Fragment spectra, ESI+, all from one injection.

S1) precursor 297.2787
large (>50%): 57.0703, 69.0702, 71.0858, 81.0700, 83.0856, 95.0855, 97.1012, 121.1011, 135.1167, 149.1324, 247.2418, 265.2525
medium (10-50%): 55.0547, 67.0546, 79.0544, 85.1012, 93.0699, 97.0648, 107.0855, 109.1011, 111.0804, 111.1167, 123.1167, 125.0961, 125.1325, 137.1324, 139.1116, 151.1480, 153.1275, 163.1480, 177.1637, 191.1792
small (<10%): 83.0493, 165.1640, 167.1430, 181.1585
Fragment formulas: 97.1012 C7H13+, 95.0855 C7H11+, 83.0856 C6H11+, 69.0702 C5H9+. Tentatively the lipid FA 18:1 methyl ester (C19H36O2, [M+H]+). Estimated probability 0.65. Elutes at 481 s.

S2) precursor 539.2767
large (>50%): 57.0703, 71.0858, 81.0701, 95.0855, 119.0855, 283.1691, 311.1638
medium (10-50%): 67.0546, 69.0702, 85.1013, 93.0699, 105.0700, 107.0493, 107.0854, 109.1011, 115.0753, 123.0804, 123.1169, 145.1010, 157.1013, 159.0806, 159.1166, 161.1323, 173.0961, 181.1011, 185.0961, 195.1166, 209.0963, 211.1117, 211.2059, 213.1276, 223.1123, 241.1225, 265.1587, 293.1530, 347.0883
C33H40NaO5+; most likely C33H40O5 as [M+Na]+. No structure assigned. This ion alone may not settle the call. Estimated probability 0.75. Elutes at 483 s.

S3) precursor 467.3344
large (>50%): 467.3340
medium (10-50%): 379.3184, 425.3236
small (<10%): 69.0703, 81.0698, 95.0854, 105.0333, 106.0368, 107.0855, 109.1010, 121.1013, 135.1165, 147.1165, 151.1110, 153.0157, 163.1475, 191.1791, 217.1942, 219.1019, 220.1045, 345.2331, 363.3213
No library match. Formula: undetermined. Neutral losses: C2H2O to 425.3236. Fragments with one fitting formula: 147.1165 C11H15+, 109.1010 C8H13+, 107.0855 C8H11+, 95.0854 C7H11+, 81.0698 C6H9+, 69.0703 C5H9+. Elutes at 483 s.

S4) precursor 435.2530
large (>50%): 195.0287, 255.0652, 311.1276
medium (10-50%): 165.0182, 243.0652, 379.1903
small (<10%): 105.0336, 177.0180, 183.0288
Peaks explained: 379.1903 C24H27O4+, 311.1276 C19H19O4+, 255.0652 C15H11O4+, 243.0652 C14H11O4+, 177.0180 C9H5O4+, 165.0182 C8H5O4+. C28H35O4+; most likely C28H34O4 as [M+H]+. No structure assigned. Likely class: Benzene and substituted derivatives. Estimated probability 0.72. Elutes at 486 s.

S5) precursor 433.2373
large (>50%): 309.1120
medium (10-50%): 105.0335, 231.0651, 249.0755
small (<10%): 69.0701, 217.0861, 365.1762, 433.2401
Fragments: 309.1120 C19H17O4+, 231.0651 C13H11O4+, 217.0861 C13H13O3+, 105.0335 C7H5O+, 69.0701 C5H9+. C28H33O4+; most likely C28H32O4 as [M+H]+. No structure assigned. Likely class: Benzene and substituted derivatives. Estimated probability 0.89. Elutes at 488 s.
Ranked candidates for C28H32O4 [M+H]+: C=C(C)C(CC=C(C)C)Cc1c(O)c2c(c(C(=O)c3ccccc3)c1O)OC(C)(C)C=C2 (in silico) (0.04) | CC(C)=CCCC(C)=CCc1c(O)c2c(c(C(=O)c3ccccc3)c1O)OC(C)(C)C=C2 (in silico) (0.04) | CC(C)=CCCC(C)=CCc1c(O)c(C(=O)c2ccccc2)c(O)c2c1OC(C)(C)C=C2 (in silico) (0.03) | none of these (0.89)

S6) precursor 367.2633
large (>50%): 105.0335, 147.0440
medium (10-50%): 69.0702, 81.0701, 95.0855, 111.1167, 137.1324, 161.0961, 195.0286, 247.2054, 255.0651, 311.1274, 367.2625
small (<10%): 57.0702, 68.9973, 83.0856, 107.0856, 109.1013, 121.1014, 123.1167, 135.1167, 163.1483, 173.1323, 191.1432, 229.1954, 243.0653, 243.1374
C25H35O2+; most likely C25H34O2 as [M+H]+. No structure assigned. Estimated probability 0.90. Elutes at 488 s.
Ranked candidates for C25H34O2 [M+H]+: CC(C)=CCC1CC(CC=C(C)C)C(C)(C)C(C(=O)c2ccccc2)C1=O (0.40) | none of these (0.60)

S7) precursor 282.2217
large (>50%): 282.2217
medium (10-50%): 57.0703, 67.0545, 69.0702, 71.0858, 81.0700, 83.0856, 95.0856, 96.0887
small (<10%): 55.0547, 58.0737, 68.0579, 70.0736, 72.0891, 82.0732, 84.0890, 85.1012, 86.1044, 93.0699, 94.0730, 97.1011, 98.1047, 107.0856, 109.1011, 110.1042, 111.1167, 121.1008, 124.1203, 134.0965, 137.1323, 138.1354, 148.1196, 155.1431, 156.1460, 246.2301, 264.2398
Ion formula probably C20H28N+. Estimated probability 0.65. Elutes at 492 s.

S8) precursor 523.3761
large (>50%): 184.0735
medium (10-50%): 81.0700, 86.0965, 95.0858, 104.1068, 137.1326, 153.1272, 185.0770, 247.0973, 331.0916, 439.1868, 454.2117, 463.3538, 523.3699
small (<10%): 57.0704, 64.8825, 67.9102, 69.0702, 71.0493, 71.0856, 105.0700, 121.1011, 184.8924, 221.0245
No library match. Formula: undetermined. Neutral losses: C2H4O2 to 463.3538. Fragments with one fitting formula: 153.1272 C10H17O+, 137.1326 C10H17+, 105.0700 C8H9+, 104.1068 C5H14NO+, 95.0858 C7H11+, 86.0965 C5H12N+, 81.0700 C6H9+, 71.0493 C4H7O+. Elutes at 492 s.

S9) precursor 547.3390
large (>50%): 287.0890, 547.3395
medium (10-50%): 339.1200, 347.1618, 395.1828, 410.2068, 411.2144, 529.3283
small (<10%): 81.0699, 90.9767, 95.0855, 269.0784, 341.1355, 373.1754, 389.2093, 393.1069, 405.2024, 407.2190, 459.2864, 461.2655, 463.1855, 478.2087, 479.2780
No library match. Ranked ion formulas (unconfirmed): C28H52O8P+, score 0.74; C33H48NaO5+, score 0.16. The first would be C28H51O8P as [M+H]+. If C28H52O8P+: peaks explained: 529.3283 C28H50O7P+, 411.2144 C18H36O8P+, 347.1618 C16H28O6P+, 287.0890 C9H20O8P+. Neutral losses: H2O to 529.3283. Elutes at 496 s.

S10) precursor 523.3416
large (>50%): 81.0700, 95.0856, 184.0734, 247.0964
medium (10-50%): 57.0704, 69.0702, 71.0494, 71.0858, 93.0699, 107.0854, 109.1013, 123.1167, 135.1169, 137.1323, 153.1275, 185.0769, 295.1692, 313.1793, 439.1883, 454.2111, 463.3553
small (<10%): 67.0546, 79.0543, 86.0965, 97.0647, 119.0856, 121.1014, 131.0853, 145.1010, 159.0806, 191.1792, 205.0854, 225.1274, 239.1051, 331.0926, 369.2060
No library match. Ranked ion formulas (unconfirmed): C33H47O5+, score 0.79; C25H51N2O7S+, score 0.09. If C33H47O5+: fragment formulas: 247.0964 C14H15O4+, 153.1275 C10H17O+, 95.0856 C7H11+, 81.0700 C6H9+. Elutes at 497 s.

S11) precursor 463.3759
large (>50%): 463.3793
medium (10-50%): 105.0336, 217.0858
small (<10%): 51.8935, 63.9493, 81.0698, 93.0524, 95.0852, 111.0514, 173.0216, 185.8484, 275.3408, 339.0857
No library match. Formula: undetermined. Fragments with one fitting formula: 95.0852 C7H11+, 81.0698 C6H9+. Elutes at 497 s.

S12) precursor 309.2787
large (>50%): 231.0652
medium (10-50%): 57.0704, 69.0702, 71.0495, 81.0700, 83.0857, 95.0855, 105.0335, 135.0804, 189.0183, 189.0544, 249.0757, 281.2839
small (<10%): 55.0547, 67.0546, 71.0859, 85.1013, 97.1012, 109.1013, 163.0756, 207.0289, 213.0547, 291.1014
Composition C20H37O2+; not identified further. This scan alone may not settle the call. Elutes at 501 s.

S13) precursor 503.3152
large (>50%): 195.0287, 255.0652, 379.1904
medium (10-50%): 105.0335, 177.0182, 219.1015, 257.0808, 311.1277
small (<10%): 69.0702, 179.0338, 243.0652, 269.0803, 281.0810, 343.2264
Assigned ions: 379.1904 C24H27O4+, 255.0652 C15H11O4+. Ion formula probably C33H43O4+. Estimated probability 0.83. Elutes at 502 s.

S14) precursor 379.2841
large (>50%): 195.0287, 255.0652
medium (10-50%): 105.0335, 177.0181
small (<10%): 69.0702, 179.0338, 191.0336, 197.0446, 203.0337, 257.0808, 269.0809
Composition C23H39O4+; not identified further. This scan alone may not settle the call. Some main peaks are unassigned, so the spectrum may be mixed. Elutes at 502 s.

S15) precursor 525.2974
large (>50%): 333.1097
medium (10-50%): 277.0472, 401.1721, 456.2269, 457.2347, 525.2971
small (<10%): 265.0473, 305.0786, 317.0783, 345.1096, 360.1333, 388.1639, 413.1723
Assigned ions: 401.1721 C24H26NaO4+, 333.1097 C19H18NaO4+. C33H42NaO4+; most likely C33H42O4 as [M+Na]+. No structure assigned. Estimated probability 0.84. Elutes at 502 s.
Ranked candidates for C33H42O4 [M+Na]+: Nemorosone, CC(C)=CCC1=C(O)C2(CC=C(C)C)CC(CC=C(C)C)C(C)(C)C(C(=O)c3ccccc3)(C1=O)C2=O (0.07) | 7-epiclusianone, CC(C)=CCC1CC2(CC=C(C)C)C(=O)C(C(=O)c3ccccc3)=C(O)C(CC=C(C)C)(C2=O)C1(C)C (0.04) | none of these (0.89)

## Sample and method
Source given for the study: environmental samples
MS platform: Q Exactive
Study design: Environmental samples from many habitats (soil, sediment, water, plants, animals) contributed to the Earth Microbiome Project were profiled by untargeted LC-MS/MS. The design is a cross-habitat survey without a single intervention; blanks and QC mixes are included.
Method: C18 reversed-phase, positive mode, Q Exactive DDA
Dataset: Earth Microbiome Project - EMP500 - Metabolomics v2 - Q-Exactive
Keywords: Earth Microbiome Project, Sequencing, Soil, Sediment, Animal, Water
